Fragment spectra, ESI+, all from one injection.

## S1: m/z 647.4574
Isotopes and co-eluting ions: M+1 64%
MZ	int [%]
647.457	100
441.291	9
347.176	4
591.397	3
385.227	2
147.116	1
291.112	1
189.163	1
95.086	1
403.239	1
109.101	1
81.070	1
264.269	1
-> [M+H]+ of C42H63O3P; a weak lead is Irgafos 168, CC(C)(C)c1ccc(OP(Oc2ccc(C(C)(C)C)cc2C(C)(C)C)Oc2ccc(C(C)(C)C)cc2C(C)(C)C)c(C(C)(C)C)c1 or something close to it. Likely class: Benzene and substituted derivatives. Confidence 0.53. RT = 912 s Collision energy 25.
Peaks:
m/z 647.457 C42H64O3P+ precursor
m/z 591.397 C38H56O3P+
m/z 403.239 C24H36O3P+
m/z 347.176 C20H28O3P+
m/z 189.163 C14H21+
m/z 147.116 C11H15+
m/z 109.101 C8H13+
m/z 95.086 C7H11+
m/z 81.070 C6H9+
Ranked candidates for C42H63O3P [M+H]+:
0.30 Irgafos 168, CC(C)(C)c1ccc(OP(Oc2ccc(C(C)(C)C)cc2C(C)(C)C)Oc2ccc(C(C)(C)C)cc2C(C)(C)C)c(C(C)(C)C)c1
0.07 tris(3,5-ditert-butylphenyl) phosphite, CC(C)(C)c1cc(OP(Oc2cc(C(C)(C)C)cc(C(C)(C)C)c2)Oc2cc(C(C)(C)C)cc(C(C)(C)C)c2)cc(C(C)(C)C)c1
0.63 something else

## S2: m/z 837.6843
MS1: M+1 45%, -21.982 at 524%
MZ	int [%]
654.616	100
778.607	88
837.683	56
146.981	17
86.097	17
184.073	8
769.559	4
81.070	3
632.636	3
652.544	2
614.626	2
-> Likely the lipid SM 42:1;O2 (C47H95N2O6P, [M+Na]+). Confidence 0.83. RT = 913 s Collision energy 25.
Peaks:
m/z 837.683 C47H95N2NaO6P+ precursor
m/z 778.607 C44H86NNaO6P+
m/z 654.616 C42H81NNaO2+
m/z 146.981 C2H5NaO4P+
m/z 86.097 C5H12N+

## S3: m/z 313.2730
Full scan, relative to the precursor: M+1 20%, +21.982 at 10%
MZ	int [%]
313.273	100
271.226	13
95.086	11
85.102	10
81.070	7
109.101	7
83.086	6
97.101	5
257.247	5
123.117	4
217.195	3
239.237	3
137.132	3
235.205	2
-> The ion is C19H37O3+. Confidence 1.00. RT = 914 s Collision energy 25.
Peaks:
m/z 313.273 C19H37O3+ precursor
m/z 257.247 C16H33O2+
m/z 239.237 C16H31O+
m/z 217.195 C16H25+
m/z 137.132 C10H17+
m/z 123.117 C9H15+
m/z 109.101 C8H13+
m/z 97.101 C7H13+
m/z 95.086 C7H11+
m/z 85.102 C6H13+
m/z 83.086 C6H11+
m/z 81.070 C6H9+

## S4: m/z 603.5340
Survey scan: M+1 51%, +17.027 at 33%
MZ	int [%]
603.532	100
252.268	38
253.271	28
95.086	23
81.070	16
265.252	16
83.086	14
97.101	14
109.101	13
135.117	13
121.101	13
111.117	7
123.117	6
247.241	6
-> Ion formula probably C39H71O4+. This spectrum alone may not be enough to confirm it. Confidence 0.65. RT = 915 s Collision energy 25.
Peaks:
m/z 603.532 C39H71O4+ precursor
m/z 265.252 C18H33O+
m/z 247.241 C18H31+
m/z 135.117 C10H15+
m/z 123.117 C9H15+
m/z 121.101 C9H13+
m/z 111.117 C8H15+
m/z 109.101 C8H13+
m/z 97.101 C7H13+
m/z 95.086 C7H11+
m/z 83.086 C6H11+
m/z 81.070 C6H9+

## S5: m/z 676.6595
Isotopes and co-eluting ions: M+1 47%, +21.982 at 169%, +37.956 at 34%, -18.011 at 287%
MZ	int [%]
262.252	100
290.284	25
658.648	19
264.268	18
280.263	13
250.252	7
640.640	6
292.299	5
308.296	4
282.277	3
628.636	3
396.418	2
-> A weak lead: Cer 44:2;O2, C44H85NO3, [M+H]+. Confidence 0.67. RT = 916 s Collision energy 25.
Peaks:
m/z 658.648 C44H84NO2+
m/z 640.640 C44H82NO+
m/z 292.299 C20H38N+
m/z 290.284 C20H36N+
m/z 280.263 C18H34NO+
m/z 264.268 C18H34N+
m/z 262.252 C18H32N+
m/z 250.252 C17H32N+

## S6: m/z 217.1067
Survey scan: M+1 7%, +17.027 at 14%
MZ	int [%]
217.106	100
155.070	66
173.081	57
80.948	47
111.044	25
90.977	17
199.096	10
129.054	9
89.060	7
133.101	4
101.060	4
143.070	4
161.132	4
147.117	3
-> C10H17O5+; most likely C10H16O5 as [M+H]+. No structure assigned. Confidence 0.79. RT = 916 s Collision energy 25.
Peaks:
m/z 217.106 C10H17O5+ precursor
m/z 199.096 C10H15O4+
m/z 173.081 C8H13O4+
m/z 155.070 C8H11O3+
m/z 143.070 C7H11O3+
m/z 129.054 C6H9O3+
m/z 111.044 C6H7O2+
m/z 101.060 C5H9O2+
m/z 89.060 C4H9O2+
Ranked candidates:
0.29 Lactone G (AA-DEG), O=C1CCCCC(=O)OCCOCCO1 as [M+H]+
0.05 bis(2-hydroxyethyl) hexanedioate, O=C(CCCCC(=O)OCCO)OCCO as [M+H-H2O]+
0.66 something else

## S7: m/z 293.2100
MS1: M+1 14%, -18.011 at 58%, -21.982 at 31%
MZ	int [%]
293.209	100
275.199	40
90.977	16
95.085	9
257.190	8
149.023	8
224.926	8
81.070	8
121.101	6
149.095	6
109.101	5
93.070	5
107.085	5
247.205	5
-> Neutral losses: H2O to 275.199, 2 H2O to 257.190, CH2O2 to 247.205. By mass alone: 109.101 C8H13+, 107.085 C8H11+, 95.085 C7H11+, 93.070 C7H9+, 81.070 C6H9+. No confident formula. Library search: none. RT = 916 s Collision energy 25.

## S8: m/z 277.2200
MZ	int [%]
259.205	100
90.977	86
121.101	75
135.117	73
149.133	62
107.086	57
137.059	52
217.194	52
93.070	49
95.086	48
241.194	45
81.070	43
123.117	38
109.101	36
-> No confident formula. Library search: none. RT = 916 s Collision energy 25.

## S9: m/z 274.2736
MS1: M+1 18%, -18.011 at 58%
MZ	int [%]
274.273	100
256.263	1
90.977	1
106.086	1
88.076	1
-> [M+H]+ of C16H35NO2; a weak lead is Lauryldiethanolamine, CCCCCCCCCCCCN(CCO)CCO or something close to it. Confidence 0.63. RT = 917 s Collision energy 25.
Peaks:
m/z 274.273 C16H36NO2+ precursor
m/z 256.263 C16H34NO+
m/z 106.086 C4H12NO2+
m/z 88.076 C4H10NO+
Ranked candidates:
0.63 Lauryldiethanolamine, CCCCCCCCCCCCN(CCO)CCO as [M+H]+
0.05 Palmitic acid, CCCCCCCCCCCCCCCC(=O)O as [M+NH4]+
0.32 something else

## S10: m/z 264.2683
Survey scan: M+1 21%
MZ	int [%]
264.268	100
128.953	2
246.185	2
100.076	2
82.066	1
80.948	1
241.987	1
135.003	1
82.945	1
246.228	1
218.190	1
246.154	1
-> Ion formula probably C18H34N+. This spectrum alone may not be enough to confirm it. RT = 918 s Collision energy 25.

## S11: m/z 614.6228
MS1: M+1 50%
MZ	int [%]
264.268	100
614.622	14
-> Likely the lipid Cer 42:1;O2 (C42H83NO3, [M+H-2H2O]+). A better scan would help confirm this. Confidence 0.82. RT = 918 s Collision energy 25.
Peaks:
m/z 614.622 C42H80NO+ precursor
m/z 264.268 C18H34N+

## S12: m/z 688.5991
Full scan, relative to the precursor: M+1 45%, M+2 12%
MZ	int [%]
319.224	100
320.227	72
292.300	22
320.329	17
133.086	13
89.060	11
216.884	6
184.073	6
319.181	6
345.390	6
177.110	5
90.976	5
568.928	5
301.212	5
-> The ion is C42H83KNO3+. Another ion of the same compound would help confirm this. RT = 918 s Collision energy 25.

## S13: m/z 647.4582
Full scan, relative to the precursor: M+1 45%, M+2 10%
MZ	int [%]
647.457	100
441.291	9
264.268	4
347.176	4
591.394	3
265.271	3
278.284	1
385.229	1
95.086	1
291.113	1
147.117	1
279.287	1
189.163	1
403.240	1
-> C42H64O3P+; most likely C42H63O3P as [M+H]+. No structure assigned. RT = 919 s Collision energy 25.

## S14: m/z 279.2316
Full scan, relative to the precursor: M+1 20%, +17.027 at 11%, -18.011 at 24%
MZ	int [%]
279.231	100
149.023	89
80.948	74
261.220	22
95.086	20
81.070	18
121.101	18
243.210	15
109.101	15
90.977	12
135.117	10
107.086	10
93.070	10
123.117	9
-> The ion is C18H31O2+. RT = 919 s Collision energy 25.

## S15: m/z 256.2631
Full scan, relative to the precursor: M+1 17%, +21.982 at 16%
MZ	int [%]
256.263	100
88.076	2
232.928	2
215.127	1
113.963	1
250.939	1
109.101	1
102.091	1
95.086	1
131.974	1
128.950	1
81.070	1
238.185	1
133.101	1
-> C16H34NO+; most likely C16H33NO as [M+H]+. No structure assigned. RT = 919 s Collision energy 25.

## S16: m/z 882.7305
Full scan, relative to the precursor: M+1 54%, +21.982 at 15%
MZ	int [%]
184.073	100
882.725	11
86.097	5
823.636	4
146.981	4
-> C52H101NO7P+; most likely C52H100NO7P as [M+H]+. No structure assigned. Likely class: Glycerophospholipids. Confidence 0.85. RT = 920 s Collision energy 25.
Peaks:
m/z 882.725 C52H101NO7P+ precursor
m/z 184.073 C5H15NO4P+
m/z 86.097 C5H12N+

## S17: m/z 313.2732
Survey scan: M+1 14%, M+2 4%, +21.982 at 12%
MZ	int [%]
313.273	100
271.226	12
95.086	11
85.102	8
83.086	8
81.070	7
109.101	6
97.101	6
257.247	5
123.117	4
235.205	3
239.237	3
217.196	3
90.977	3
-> The ion is C19H37O3+. Possibly formed in the source. Confidence 1.00. RT = 921 s Collision energy 25.
Peaks:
m/z 313.273 C19H37O3+ precursor
m/z 257.247 C16H33O2+
m/z 239.237 C16H31O+
m/z 235.205 C16H27O+
m/z 217.196 C16H25+
m/z 123.117 C9H15+
m/z 109.101 C8H13+
m/z 97.101 C7H13+
m/z 95.086 C7H11+
m/z 85.102 C6H13+
m/z 83.086 C6H11+
m/z 81.070 C6H9+

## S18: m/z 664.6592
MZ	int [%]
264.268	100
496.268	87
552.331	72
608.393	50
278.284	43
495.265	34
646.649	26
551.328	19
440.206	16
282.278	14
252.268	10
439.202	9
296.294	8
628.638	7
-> A weak lead: Cer 43:1;O2, C43H85NO3, [M+H]+. Much of the strong signal is not assigned to this ion. The spectrum may be mixed. RT = 921 s Collision energy 25.

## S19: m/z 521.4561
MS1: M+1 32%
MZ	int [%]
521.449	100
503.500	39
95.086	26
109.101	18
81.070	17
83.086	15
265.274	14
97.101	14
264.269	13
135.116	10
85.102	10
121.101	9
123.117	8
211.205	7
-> By mass alone: 135.116 C10H15+, 123.117 C9H15+, 121.101 C9H13+, 109.101 C8H13+, 97.101 C7H13+, 95.086 C7H11+, 85.102 C6H13+, 83.086 C6H11+, 81.070 C6H9+. No confident formula. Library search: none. RT = 922 s Collision energy 25.

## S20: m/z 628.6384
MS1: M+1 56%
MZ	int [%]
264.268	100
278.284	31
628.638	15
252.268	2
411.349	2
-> Ion formula probably C43H82NO+. Confidence 0.75. RT = 923 s Collision energy 25.
Peaks:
m/z 628.638 C43H82NO+ precursor
m/z 278.284 C19H36N+
m/z 264.268 C18H34N+

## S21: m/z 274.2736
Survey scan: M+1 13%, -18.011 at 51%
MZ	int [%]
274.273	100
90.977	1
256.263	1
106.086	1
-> The ion is C16H36NO2+. Confidence 0.99. RT = 924 s Collision energy 25.
Peaks:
m/z 274.273 C16H36NO2+ precursor
m/z 256.263 C16H34NO+
m/z 106.086 C4H12NO2+
Ranked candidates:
0.30 Palmitic acid, CCCCCCCCCCCCCCCC(=O)O as [M+NH4]+
0.06 Lauryldiethanolamine, CCCCCCCCCCCCN(CCO)CCO as [M+H]+
0.64 something else

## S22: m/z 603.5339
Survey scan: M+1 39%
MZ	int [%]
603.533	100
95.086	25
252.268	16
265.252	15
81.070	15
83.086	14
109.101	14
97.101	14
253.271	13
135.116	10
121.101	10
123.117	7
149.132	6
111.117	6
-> By mass alone: 149.132 C11H17+, 135.116 C10H15+, 123.117 C9H15+, 121.101 C9H13+, 111.117 C8H15+, 109.101 C8H13+, 97.101 C7H13+, 95.086 C7H11+, 83.086 C6H11+, 81.070 C6H9+. No confident formula. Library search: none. RT = 925 s Collision energy 25.

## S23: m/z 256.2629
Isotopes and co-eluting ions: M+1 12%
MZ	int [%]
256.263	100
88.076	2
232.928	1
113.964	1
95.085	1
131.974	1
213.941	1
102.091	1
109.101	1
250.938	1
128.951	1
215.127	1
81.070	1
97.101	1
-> Ion formula probably C16H34NO+. A better scan would help confirm this. RT = 926 s Collision energy 25.

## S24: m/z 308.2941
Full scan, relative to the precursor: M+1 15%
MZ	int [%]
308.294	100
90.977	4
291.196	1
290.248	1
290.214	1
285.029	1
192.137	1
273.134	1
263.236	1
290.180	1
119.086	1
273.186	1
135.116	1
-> Ion formula probably C20H38NO+. This spectrum alone may not be enough to confirm it. RT = 927 s Collision energy 25.

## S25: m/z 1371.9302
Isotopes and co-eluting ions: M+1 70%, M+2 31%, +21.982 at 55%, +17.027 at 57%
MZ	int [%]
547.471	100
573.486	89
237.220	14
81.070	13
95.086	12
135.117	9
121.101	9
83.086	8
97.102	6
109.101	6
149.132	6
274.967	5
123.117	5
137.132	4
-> Ion formula probably C75H137O17P2+. Another ion of the same compound would help confirm this. Much of the strong signal is not assigned to this ion. RT = 928 s Collision energy 25.

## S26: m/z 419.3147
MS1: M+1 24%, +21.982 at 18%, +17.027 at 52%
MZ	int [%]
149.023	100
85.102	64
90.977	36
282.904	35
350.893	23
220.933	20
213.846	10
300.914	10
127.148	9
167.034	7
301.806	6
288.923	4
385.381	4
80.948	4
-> [M+H]+ of C26H42O4; a weak lead is Diisononyl phthalate, CC(C)CCCCCCOC(=O)c1ccccc1C(=O)OCCCCCCC(C)C or something close to it. Likely class: Benzene and substituted derivatives. A better scan would help confirm this. Confidence 0.50. RT = 928 s Collision energy 25.
Peaks:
m/z 167.034 C8H7O4+
m/z 149.023 C8H5O3+
m/z 127.148 C9H19+
m/z 85.102 C6H13+
Ranked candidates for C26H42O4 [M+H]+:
0.50 Diisononyl phthalate, CC(C)CCCCCCOC(=O)c1ccccc1C(=O)OCCCCCCC(C)C
0.06 Bis(3,5,5-trimethylhexyl) phthalate, CC(CCOC(=O)c1ccccc1C(=O)OCCC(C)CC(C)(C)C)CC(C)(C)C
0.06 Dinonyl phthalate, CCCCCCCCCOC(=O)c1ccccc1C(=O)OCCCCCCCCC
0.04 bis(4,5-dimethylheptyl) benzene-1,2-dicarboxylate, CCC(C)C(C)CCCOC(=O)c1ccccc1C(=O)OCCCC(C)C(C)CC
0.03 bis(4,6-dimethylheptyl) benzene-1,2-dicarboxylate, CC(C)CC(C)CCCOC(=O)c1ccccc1C(=O)OCCCC(C)CC(C)C
0.31 something else

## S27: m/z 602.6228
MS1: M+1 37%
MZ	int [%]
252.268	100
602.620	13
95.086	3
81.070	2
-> Tentative formulas, best first: C41H80NO+ (score 0.89, explains 88%). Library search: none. RT = 928 s Collision energy 25.

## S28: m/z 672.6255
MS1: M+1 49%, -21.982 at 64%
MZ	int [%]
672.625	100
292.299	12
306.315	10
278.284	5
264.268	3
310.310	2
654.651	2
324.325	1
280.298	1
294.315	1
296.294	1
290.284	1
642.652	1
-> A weak lead: Cer 42:1;O2, C42H83NO3, [M+Na]+. Another ion of the same compound would help confirm this. Confidence 0.58. RT = 928 s Collision energy 25.
Peaks:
m/z 672.625 C42H83NNaO3+ precursor
m/z 310.310 C20H40NO+
m/z 294.315 C20H40N+
m/z 292.299 C20H38N+
m/z 290.284 C20H36N+
m/z 278.284 C19H36N+
m/z 264.268 C18H34N+

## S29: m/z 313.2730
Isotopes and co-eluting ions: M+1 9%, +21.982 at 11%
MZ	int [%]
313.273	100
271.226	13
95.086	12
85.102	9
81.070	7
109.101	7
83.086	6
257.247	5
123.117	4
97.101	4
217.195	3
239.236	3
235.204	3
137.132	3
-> The ion is C19H37O3+. Possibly formed in the source. Confidence 1.00. RT = 928 s Collision energy 25.
Peaks:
m/z 313.273 C19H37O3+ precursor
m/z 257.247 C16H33O2+
m/z 217.195 C16H25+
m/z 137.132 C10H17+
m/z 123.117 C9H15+
m/z 109.101 C8H13+
m/z 97.101 C7H13+
m/z 95.086 C7H11+
m/z 85.102 C6H13+
m/z 83.086 C6H11+
m/z 81.070 C6H9+

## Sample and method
Organism: Homo sapiens
Mass spectrometer: ABI Sciex 6600 TripleTOF
Genotype: circLARP2 knockout
Strain: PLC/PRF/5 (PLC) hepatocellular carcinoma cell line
Material: Cultured cells
Sample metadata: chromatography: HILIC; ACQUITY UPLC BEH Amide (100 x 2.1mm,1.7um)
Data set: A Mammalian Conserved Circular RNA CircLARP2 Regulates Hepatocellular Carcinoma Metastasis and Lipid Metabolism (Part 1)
